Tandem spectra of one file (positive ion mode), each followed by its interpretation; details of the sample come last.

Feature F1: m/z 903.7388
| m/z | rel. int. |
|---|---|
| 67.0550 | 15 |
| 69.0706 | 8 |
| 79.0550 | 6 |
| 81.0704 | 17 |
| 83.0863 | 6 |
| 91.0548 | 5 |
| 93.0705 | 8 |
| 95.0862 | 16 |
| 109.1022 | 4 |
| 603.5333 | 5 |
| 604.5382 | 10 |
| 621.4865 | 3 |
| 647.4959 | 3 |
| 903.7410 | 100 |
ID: Ion formula probably C57H100NaO6+. Observed at 326 s.

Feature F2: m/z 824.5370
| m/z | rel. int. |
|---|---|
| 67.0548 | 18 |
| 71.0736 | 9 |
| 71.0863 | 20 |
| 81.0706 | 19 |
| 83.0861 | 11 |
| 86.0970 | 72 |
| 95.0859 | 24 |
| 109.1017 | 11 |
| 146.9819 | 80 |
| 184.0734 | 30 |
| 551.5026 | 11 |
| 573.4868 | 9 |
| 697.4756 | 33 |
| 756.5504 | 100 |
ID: By mass alone: 95.0859 C7H11+, 86.0970 C5H12N+, 81.0706 C6H9+, 71.0863 C5H11+, 67.0548 C5H7+. No formula scored well. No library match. Observed at 328 s.

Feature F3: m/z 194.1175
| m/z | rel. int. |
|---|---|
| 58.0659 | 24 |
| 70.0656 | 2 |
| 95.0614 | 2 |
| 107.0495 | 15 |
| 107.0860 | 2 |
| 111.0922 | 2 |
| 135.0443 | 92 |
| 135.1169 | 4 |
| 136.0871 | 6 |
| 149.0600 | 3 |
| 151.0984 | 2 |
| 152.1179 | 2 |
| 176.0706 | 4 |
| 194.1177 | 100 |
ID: Precursor loses C3H9N to 135.0443. Ion C11H16NO2+, likely [M]+ of C11H16NO2; structure open. Observed at 329 s.
Ranked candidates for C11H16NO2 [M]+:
- (4-carboxyphenyl)methyl-trimethylazanium, C[N+](C)(C)Cc1ccc(C(=O)O)cc1, p=0.57
- (3-carboxyphenyl)methyl-trimethylazanium, C[N+](C)(C)Cc1cccc(C(=O)O)c1, p=0.06
- not listed, p=0.37

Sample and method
Instrument: Q Exactive Plus
Run type: pooled QC
Method: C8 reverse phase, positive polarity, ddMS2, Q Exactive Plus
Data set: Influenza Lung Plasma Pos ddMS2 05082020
